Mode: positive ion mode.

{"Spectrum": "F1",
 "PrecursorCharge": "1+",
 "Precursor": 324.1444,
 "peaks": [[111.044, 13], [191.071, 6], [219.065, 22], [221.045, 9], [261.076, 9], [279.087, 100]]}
Tentative composition C16H22NO6+. Retention 3.1 min.
Peak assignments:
111.044 C6H7O2+
191.071 C11H11O3+
219.065 C12H11O4+
221.045 C11H9O5+
261.076 C14H13O5+ (C2H9NO lost)
279.087 C14H15O6+ (C2H7N lost)

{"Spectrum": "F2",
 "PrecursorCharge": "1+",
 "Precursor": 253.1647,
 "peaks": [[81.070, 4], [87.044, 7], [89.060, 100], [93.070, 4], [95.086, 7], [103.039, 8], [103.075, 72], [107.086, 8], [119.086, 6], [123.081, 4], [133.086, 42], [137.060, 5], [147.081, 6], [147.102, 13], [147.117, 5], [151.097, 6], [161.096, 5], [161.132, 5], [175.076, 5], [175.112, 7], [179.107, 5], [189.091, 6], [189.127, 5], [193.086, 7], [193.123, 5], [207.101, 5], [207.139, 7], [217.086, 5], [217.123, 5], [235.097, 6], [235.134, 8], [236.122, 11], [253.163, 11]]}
Ion C11H25O6+, likely [M+H]+ of C11H24O6; structure open. Likely class: Organooxygen compounds. A better scan would help confirm this. Retention 3.2 min.
Peak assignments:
81.070 C6H9+
87.044 C4H7O2+
89.060 C4H9O2+
93.070 C7H9+
95.086 C7H11+
103.039 C4H7O3+
103.075 C5H11O2+
107.086 C8H11+
119.086 C9H11+
123.081 C8H11O+
133.086 C6H13O3+
137.060 C8H9O2+
147.102 C7H15O3+
151.097 C6H15O4+
253.163 C11H25O6+ (precursor)

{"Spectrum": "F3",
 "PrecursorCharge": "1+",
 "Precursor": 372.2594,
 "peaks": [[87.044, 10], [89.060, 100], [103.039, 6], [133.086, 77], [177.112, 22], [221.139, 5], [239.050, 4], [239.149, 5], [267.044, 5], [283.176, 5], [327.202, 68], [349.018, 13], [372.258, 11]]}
Ion C16H38NO8+, likely [M+NH4]+ of C16H34O8; structure open. Likely class: Organooxygen compounds. Retention 3.3 min.
Chance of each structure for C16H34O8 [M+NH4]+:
CCOCCOCCOCCOCCOCCOCCOCCO 0.30
CCC(O)COCCOCCOCCOCCOCCOCCO 0.05
none of these 0.65
Peak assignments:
87.044 C4H7O2+
89.060 C4H9O2+
103.039 C4H7O3+
133.086 C6H13O3+
177.112 C8H17O4+
239.149 C10H23O6+
283.176 C12H27O7+ (C4H11NO lost)
327.202 C14H31O8+ (C2H7N lost)
372.258 C16H38NO8+ (precursor)

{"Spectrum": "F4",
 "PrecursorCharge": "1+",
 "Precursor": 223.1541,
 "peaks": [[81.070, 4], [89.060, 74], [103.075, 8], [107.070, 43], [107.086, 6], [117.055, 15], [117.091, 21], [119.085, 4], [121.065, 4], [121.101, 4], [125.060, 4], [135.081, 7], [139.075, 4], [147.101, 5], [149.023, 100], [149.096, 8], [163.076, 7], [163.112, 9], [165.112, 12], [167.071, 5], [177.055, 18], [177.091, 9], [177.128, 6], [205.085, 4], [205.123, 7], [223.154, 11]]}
Ion C10H23O5+, likely [M+H]+ of C10H22O5; structure open. Likely class: Organooxygen compounds. Retention 3.3 min.
Peak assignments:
81.070 C6H9+
89.060 C4H9O2+
103.075 C5H11O2+
107.070 C4H11O3+
107.086 C8H11+
117.055 C5H9O3+
117.091 C6H13O2+
119.085 C9H11+
121.065 C8H9O+
121.101 C9H13+
125.060 C7H9O2+ (C3H14O3 lost)
135.081 C9H11O+ (CH12O4 lost)
139.075 C8H11O2+ (C2H12O3 lost)
147.101 C7H15O3+ (C3H8O2 lost)
165.112 C7H17O4+ (C3H6O lost)
223.154 C10H23O5+ (precursor)

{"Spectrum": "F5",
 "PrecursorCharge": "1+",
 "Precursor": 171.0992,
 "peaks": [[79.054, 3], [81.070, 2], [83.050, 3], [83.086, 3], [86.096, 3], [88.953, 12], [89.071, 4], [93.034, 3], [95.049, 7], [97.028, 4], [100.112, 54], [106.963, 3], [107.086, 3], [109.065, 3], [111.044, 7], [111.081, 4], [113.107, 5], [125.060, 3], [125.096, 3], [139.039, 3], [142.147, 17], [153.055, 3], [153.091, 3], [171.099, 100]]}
The ion is C7H16NaO3+. This ion alone may not settle the call. Retention 3.3 min.

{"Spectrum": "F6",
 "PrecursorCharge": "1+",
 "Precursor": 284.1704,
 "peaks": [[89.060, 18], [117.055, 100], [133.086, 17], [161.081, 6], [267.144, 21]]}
Tentatively COC(=O)COCCOCCOCCOCCO (C11H22O7, [M+NH4]+). Likely class: Carboxylic acids and derivatives. Retention 3.4 min.
Chance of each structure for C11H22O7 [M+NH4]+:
COC(=O)COCCOCCOCCOCCO 0.69
none of these 0.31
Peak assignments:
89.060 C4H9O2+
117.055 C5H9O3+
133.086 C6H13O3+
267.144 C11H23O7+ (NH3 lost)

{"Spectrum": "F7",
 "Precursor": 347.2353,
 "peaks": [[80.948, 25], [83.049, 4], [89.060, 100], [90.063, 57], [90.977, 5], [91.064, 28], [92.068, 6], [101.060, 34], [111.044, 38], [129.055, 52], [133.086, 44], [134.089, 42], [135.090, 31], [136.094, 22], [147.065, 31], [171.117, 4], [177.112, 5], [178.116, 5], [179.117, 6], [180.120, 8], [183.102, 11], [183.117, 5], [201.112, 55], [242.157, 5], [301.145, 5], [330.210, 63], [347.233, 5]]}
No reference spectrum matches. No confident formula. Mass differences fit NH3 to 330.210. By mass alone: 89.060 C4H9O2+. Often a marker: 89.060 (polyethylene glycol unit); isomers are possible. Retention 3.4 min.

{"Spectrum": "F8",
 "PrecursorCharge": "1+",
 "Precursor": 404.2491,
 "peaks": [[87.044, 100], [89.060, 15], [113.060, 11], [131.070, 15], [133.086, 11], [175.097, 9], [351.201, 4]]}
Tentative composition C16H38NO10+. This ion alone may not settle the call. Retention 3.4 min.
Peak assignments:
87.044 C4H7O2+
89.060 C4H9O2+
113.060 C6H9O2+
131.070 C6H11O3+
133.086 C6H13O3+
175.097 C8H15O4+
351.201 C16H31O8+ (2 H2O + NH3 lost)

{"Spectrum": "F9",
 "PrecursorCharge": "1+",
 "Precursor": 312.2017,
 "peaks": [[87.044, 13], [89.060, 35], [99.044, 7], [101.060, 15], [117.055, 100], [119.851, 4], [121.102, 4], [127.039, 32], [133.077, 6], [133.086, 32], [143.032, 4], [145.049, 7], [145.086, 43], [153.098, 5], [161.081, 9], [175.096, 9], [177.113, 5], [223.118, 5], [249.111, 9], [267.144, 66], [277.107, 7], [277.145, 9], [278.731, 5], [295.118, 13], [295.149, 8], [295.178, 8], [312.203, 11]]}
Ion C13H30NO7+, likely [M+NH4]+ of C13H26O7; structure open. A better scan would help confirm this. Retention 3.5 min.
Peak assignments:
87.044 C4H7O2+
89.060 C4H9O2+
99.044 C5H7O2+
101.060 C5H9O2+
117.055 C5H9O3+
121.102 C9H13+
127.039 C6H7O3+
133.086 C6H13O3+
145.049 C6H9O4+
145.086 C7H13O3+
161.081 C7H13O4+
177.113 C8H17O4+
223.118 C9H19O6+ (C4H11NO lost)
267.144 C11H23O7+ (C2H7N lost)
312.203 C13H30NO7+ (precursor)

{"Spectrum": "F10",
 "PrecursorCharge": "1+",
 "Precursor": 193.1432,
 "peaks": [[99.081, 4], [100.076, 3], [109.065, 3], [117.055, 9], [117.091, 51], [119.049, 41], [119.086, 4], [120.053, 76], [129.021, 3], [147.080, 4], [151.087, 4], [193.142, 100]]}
The ion is C9H21O4+. A better scan would help confirm this. Retention 3.5 min.

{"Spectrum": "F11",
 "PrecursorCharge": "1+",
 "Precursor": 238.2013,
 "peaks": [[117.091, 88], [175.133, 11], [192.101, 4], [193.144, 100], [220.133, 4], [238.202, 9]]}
Tentative composition C11H28NO4+. Likely class: Organooxygen compounds. Retention 3.5 min.
Chance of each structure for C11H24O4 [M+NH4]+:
1-[1-(1-ethoxypropan-2-yloxy)propan-2-yloxy]propan-2-ol, CCOCC(C)OCC(C)OCC(C)O 0.13
3-[3-(3-ethoxypropoxy)propoxy]propan-1-ol, CCOCCCOCCCOCCCO 0.05
none of these 0.82
Peak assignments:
117.091 C6H13O2+
175.133 C9H19O3+ (C2H9NO lost)
193.144 C9H21O4+ (C2H7N lost)
238.202 C11H28NO4+ (precursor)

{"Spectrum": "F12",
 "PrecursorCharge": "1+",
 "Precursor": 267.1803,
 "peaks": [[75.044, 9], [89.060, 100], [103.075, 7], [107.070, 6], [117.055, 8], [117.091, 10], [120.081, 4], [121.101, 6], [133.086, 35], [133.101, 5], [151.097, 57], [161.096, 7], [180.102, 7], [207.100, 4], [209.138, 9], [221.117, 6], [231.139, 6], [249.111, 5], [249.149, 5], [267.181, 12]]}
Ion C12H27O6+, likely [M+H]+ of C12H26O6; structure open. Likely class: Organooxygen compounds. Retention 3.7 min.
Chance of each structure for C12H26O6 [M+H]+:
CC(CO)OCC(C)OCCOCCOCCO (in silico) 0.08
CC(CO)OC(C)COCCOCCOCCO (in silico) 0.04
CC(O)COC(C)COCCOCCOCCO (in silico) 0.03
none of these 0.85
Peak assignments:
75.044 C3H7O2+
89.060 C4H9O2+
103.075 C5H11O2+
107.070 C4H11O3+
117.055 C5H9O3+
117.091 C6H13O2+
121.101 C9H13+
133.086 C6H13O3+
133.101 C10H13+
151.097 C6H15O4+
209.138 C9H21O5+ (C3H6O lost)
267.181 C12H27O6+ (precursor)

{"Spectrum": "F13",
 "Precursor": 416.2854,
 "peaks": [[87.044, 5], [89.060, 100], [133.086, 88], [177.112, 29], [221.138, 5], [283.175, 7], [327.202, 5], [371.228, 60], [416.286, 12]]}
Ion C18H42NO9+, likely [M+NH4]+ of C18H38O9; structure open. Likely class: Organooxygen compounds. Retention 3.7 min.
Chance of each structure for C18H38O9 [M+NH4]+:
3,6,9,12,15,18,21,24-octaoxahexacosan-1-ol, CCOCCOCCOCCOCCOCCOCCOCCOCCO 0.41
none of these 0.59
Peak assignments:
87.044 C4H7O2+
89.060 C4H9O2+
133.086 C6H13O3+
177.112 C8H17O4+
221.138 C10H21O5+
283.175 C12H27O7+
327.202 C14H31O8+ (C4H11NO lost)
371.228 C16H35O9+ (C2H7N lost)
416.286 C18H42NO9+ (precursor)

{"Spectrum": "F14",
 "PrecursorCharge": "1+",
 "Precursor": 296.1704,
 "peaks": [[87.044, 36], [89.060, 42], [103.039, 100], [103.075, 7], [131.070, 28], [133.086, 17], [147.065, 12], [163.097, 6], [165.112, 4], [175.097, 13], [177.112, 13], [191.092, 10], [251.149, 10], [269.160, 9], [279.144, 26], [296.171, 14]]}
Tentatively 1,4,7,10,13,16-hexaoxacyclooctadecan-2-one, O=C1COCCOCCOCCOCCOCCO1 (C12H22O7, [M+NH4]+). Retention 3.7 min.
Chance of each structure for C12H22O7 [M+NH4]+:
1,4,7,10,13,16-hexaoxacyclooctadecan-2-one, O=C1COCCOCCOCCOCCOCCO1 0.66
none of these 0.34
Peak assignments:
87.044 C4H7O2+
89.060 C4H9O2+
103.039 C4H7O3+
103.075 C5H11O2+
131.070 C6H11O3+
133.086 C6H13O3+
147.065 C6H11O4+
163.097 C7H15O4+
165.112 C7H17O4+
175.097 C8H15O4+
177.112 C8H17O4+
191.092 C8H15O5+
251.149 C11H23O6+ (CH3NO lost)
269.160 C11H25O7+ (HCN lost)
279.144 C12H23O7+ (NH3 lost)
296.171 C12H26NO7+ (precursor)

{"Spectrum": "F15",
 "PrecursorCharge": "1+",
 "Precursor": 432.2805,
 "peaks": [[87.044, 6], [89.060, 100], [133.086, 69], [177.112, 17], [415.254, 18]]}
Likely Nonaethylene glycol, OCCOCCOCCOCCOCCOCCOCCOCCOCCO (C18H38O10, [M+NH4]+). Likely class: Organooxygen compounds. Retention 3.8 min.
Chance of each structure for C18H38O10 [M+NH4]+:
Nonaethylene glycol, OCCOCCOCCOCCOCCOCCOCCOCCOCCO 0.88
none of these 0.12
Peak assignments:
87.044 C4H7O2+
89.060 C4H9O2+ (piece *CCOCCO)
133.086 C6H13O3+ (piece *CCOCCOCCO)
177.112 C8H17O4+ (piece *CCOCCOCCOCCO)
415.254 C18H39O10+ (NH3 lost)

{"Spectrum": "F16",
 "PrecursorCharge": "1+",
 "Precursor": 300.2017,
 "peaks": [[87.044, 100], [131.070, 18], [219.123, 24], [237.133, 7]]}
Tentatively Hexaethylene glycol, OCCOCCOCCOCCOCCOCCO (C12H26O7, [M+NH4]+). Retention 3.8 min.
Chance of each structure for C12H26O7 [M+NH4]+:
Hexaethylene glycol, OCCOCCOCCOCCOCCOCCO 0.61
none of these 0.39
Peak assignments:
87.044 C4H7O2+
131.070 C6H11O3+
219.123 C10H19O5+ (C2H11NO2 lost)
237.133 C10H21O6+ (C2H9NO lost)

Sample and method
Source given for the study: environmental samples
Instrument: Q Exactive
Study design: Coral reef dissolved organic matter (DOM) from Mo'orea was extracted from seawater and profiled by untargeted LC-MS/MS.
Method: Q Exactive LC-MS/MS, PPL extract
Material: seawater DOM (PPL extract)
Setting: coral reef, Mo'orea
Project: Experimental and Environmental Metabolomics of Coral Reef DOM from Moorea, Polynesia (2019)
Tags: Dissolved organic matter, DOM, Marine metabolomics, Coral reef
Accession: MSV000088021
